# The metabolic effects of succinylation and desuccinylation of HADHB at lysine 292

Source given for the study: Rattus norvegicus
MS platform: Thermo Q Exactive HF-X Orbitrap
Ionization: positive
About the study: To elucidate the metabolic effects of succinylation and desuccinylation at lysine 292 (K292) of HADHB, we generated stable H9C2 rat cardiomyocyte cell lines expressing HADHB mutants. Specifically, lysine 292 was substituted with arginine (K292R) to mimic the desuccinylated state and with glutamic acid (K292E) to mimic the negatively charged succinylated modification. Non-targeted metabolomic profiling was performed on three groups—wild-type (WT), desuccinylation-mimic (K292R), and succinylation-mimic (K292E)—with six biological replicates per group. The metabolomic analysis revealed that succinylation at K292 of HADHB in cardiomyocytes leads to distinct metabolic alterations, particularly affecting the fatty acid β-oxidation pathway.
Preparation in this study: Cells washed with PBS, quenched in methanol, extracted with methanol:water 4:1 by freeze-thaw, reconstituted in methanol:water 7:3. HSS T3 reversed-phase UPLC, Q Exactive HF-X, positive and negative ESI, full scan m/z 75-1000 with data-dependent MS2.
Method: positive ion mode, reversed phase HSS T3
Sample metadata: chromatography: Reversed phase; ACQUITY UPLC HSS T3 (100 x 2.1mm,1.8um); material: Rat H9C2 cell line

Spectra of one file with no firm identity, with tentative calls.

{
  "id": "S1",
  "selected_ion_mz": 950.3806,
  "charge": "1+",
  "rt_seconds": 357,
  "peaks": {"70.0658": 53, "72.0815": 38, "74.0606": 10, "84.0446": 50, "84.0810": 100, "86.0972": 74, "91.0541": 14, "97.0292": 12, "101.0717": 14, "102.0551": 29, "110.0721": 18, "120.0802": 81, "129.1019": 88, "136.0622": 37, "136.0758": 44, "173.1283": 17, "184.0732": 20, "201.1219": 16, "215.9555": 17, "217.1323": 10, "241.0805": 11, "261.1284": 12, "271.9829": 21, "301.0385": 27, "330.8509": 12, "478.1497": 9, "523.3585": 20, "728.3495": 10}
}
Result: Fragments with one fitting formula: 136.0758 C8H10NO+, 102.0551 C4H8NO2+, 101.0717 C4H9N2O+, 97.0292 C5H5O2+, 91.0541 C7H7+, 86.0972 C5H12N+, 84.0810 C5H10N+, 84.0446 C4H6NO+, 74.0606 C3H8NO+, 72.0815 C4H10N+, 70.0658 C4H8N+. Possible markers: 136.0758 (tyrosine immonium), 84.0810 (lysine or pipecolate immonium), 84.0446 (glutamate or glutamine fragment). No formula scored well. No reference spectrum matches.

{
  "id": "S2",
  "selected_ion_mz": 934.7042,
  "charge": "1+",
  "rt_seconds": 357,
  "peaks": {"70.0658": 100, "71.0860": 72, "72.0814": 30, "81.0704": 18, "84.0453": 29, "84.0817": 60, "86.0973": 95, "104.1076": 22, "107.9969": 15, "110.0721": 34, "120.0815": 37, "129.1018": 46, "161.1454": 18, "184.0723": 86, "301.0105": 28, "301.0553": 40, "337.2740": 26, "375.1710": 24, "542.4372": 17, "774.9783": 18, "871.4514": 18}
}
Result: Fragments with one fitting formula: 104.1076 C5H14NO+, 81.0704 C6H9+, 72.0814 C4H10N+, 71.0860 C5H11+, 70.0658 C4H8N+. Possible markers: 104.1076 (choline), 70.0658 (proline immonium). No formula scored well. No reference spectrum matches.

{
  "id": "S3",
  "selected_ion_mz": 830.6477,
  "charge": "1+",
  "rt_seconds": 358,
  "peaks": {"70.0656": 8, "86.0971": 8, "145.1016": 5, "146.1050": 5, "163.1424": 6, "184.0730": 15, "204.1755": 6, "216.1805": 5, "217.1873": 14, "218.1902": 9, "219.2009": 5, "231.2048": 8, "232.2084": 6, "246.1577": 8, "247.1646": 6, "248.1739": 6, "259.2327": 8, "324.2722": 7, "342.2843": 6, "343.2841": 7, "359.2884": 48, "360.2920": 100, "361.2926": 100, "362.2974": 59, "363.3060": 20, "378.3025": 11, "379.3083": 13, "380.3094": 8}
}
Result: Fragments with one fitting formula: 145.1016 C11H13+, 86.0971 C5H12N+, 70.0656 C4H8N+. No formula scored well. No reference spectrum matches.

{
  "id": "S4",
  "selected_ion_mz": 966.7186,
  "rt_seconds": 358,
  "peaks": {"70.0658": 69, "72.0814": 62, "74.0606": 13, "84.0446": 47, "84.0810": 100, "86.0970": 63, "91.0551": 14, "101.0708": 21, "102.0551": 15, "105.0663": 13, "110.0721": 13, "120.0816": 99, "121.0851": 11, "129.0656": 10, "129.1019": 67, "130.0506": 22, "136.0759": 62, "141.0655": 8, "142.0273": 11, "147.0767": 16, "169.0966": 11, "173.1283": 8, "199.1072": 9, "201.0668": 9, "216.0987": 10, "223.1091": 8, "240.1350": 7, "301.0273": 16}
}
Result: Fragments with one fitting formula: 147.0767 C5H11N2O3+, 141.0655 C6H9N2O2+, 136.0759 C8H10NO+, 130.0506 C5H8NO3+, 129.0656 C5H9N2O2+, 105.0663 C3H9N2O2+, 102.0551 C4H8NO2+, 101.0708 C4H9N2O+, 91.0551 C7H7+, 86.0970 C5H12N+, 84.0810 C5H10N+, 84.0446 C4H6NO+, 74.0606 C3H8NO+, 72.0814 C4H10N+, 70.0658 C4H8N+. Possible markers: 136.0759 (tyrosine immonium), 86.0970 (leucine or isoleucine immonium), 84.0810 (lysine or pipecolate immonium). No formula scored well. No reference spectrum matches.

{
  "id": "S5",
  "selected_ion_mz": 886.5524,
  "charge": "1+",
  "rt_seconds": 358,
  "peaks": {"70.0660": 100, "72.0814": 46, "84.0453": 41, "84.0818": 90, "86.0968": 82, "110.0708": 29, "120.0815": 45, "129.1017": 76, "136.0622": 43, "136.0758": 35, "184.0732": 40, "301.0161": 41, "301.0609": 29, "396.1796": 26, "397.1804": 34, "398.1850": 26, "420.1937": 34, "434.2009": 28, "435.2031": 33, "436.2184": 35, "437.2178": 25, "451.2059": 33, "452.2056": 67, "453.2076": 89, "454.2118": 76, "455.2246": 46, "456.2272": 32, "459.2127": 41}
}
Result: Fragments with one fitting formula: 136.0758 C8H10NO+, 110.0708 C5H8N3+, 86.0968 C5H12N+, 72.0814 C4H10N+, 70.0660 C4H8N+. Possible markers: 136.0758 (tyrosine immonium), 110.0708 (histidine immonium), 70.0660 (proline immonium). No formula scored well. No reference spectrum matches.

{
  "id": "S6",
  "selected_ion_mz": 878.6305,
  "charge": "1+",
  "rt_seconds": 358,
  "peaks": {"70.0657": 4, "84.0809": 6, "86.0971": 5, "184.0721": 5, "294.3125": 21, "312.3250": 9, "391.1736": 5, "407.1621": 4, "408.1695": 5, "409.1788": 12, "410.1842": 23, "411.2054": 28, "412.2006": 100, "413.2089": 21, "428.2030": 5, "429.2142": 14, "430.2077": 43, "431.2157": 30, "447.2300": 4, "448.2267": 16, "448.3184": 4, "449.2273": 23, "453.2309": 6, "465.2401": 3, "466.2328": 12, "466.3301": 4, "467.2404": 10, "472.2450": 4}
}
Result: Fragments with one fitting formula: 86.0971 C5H12N+, 84.0809 C5H10N+. No formula scored well. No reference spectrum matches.

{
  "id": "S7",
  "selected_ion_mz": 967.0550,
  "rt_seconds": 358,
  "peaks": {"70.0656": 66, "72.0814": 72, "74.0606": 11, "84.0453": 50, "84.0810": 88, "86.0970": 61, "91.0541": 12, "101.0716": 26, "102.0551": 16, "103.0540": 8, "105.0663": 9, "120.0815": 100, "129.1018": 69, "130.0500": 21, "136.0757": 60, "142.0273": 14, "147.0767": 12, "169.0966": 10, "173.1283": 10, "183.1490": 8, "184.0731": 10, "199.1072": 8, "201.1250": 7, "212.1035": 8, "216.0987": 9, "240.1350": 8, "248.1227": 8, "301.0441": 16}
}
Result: Fragments with one fitting formula: 147.0767 C5H11N2O3+, 136.0757 C8H10NO+, 130.0500 C5H8NO3+, 105.0663 C3H9N2O2+, 103.0540 C8H7+, 102.0551 C4H8NO2+, 101.0716 C4H9N2O+, 91.0541 C7H7+, 86.0970 C5H12N+, 84.0810 C5H10N+, 74.0606 C3H8NO+, 72.0814 C4H10N+, 70.0656 C4H8N+. Possible markers: 136.0757 (tyrosine immonium), 84.0810 (lysine or pipecolate immonium), 70.0656 (proline immonium). No formula scored well. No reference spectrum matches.

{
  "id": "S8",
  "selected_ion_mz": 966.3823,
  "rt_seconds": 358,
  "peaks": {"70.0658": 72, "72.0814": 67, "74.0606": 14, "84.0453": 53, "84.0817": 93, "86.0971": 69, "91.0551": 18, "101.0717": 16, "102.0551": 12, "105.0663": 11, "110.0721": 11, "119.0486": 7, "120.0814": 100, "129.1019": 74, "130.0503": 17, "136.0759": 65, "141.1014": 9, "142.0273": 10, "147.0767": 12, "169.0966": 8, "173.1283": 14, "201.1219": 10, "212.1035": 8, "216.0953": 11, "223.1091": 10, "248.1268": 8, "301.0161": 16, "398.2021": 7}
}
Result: Fragments with one fitting formula: 147.0767 C5H11N2O3+, 136.0759 C8H10NO+, 130.0503 C5H8NO3+, 105.0663 C3H9N2O2+, 102.0551 C4H8NO2+, 101.0717 C4H9N2O+, 91.0551 C7H7+, 86.0971 C5H12N+, 74.0606 C3H8NO+, 72.0814 C4H10N+, 70.0658 C4H8N+. Possible markers: 136.0759 (tyrosine immonium), 91.0551 (benzyl or tropylium), 86.0971 (leucine or isoleucine immonium). No formula scored well. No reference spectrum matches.
